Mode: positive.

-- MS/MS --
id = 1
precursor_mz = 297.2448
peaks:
257.2460, 100%
261.2209, 18% (C18H29O+)
279.2315, 17% (C18H31O2+)
109.1016, 17% (C8H13+)
277.2157, 15%
275.2579, 13%
137.1301, 12% (C10H17+)
177.1618, 12% (C13H21+)
258.2499, 12%
221.2207, 11%
127.1104, 10% (C8H15O+)
147.1165, 10% (C11H15+)
159.1096, 9%
91.0572, 9%
163.1144, 9%
259.2092, 8%
123.1143, 8% (C9H15+)
239.2368, 8% (C16H31O+)
126.0643, 7%
161.1399, 7%
195.1029, 7%
241.0721, 7%
Result: Ion formula probably C18H33O3+. RT = 294 s

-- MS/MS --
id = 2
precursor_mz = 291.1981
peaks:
161.0578, 100% (C10H9O2+)
179.0688, 33% (C10H11O3+)
133.0651, 32% (C9H9O+)
162.0615, 15%
180.0713, 12%
118.0399, 9%
134.0673, 6%
103.0550, 5% (C8H7+)
128.1196, 4%
115.0553, 3%
240.1130, 3%
249.1648, 3%
104.0568, 3%
161.1197, 3%
178.0589, 3%
89.0338, 3%
95.0460, 3%
101.0377, 3%
102.0494, 3%
105.0700, 3%
109.0628, 3%
118.8965, 3%
Result: Ion formula probably C18H27O3+. This scan alone may not settle the call. RT = 430 s.
Candidates for C18H26O3 [M+H]+, with the chance of each: Octinoxate, CCCCC(CC)COC(=O)C=Cc1ccc(OC)cc1 0.45 | something else 0.55

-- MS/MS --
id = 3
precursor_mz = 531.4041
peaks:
117.0898, 100% (C6H13O2+)
173.1530, 96% (C10H21O2+)
231.1947, 82% (C13H27O3+)
233.1730, 67% (C12H25O4+)
175.1317, 61% (C9H19O3+)
115.1095, 46% (C7H15O+)
141.1133, 45%
291.2155, 41% (C15H31O5+)
349.2574, 37%
465.3433, 19%
116.1150, 18%
261.2059, 18% (C14H29O4+)
234.1767, 16%
529.3926, 16%
176.1403, 15%
142.1165, 13%
174.1557, 13%
292.2143, 13%
511.2280, 12%
309.2174, 12%
231.1580, 12% (C12H23O4+)
523.3795, 11%
Result: Ion formula probably C33H55O5+. RT = 506 s

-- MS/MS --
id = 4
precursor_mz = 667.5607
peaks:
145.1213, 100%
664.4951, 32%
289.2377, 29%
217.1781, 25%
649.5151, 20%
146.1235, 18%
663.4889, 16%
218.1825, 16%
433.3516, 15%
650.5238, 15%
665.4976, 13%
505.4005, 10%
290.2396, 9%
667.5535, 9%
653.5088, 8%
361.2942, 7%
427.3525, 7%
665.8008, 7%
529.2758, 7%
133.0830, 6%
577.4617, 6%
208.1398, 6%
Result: Ion formula probably C36H76NO9+. The selected precursor is its M+1 isotope peak. RT = 475 s

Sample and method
Species: Homo sapiens
Mass spectrometer: maXis
Study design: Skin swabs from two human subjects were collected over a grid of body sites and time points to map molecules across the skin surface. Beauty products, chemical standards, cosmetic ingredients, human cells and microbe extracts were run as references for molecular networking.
Sample metadata: material: skin swab
Title: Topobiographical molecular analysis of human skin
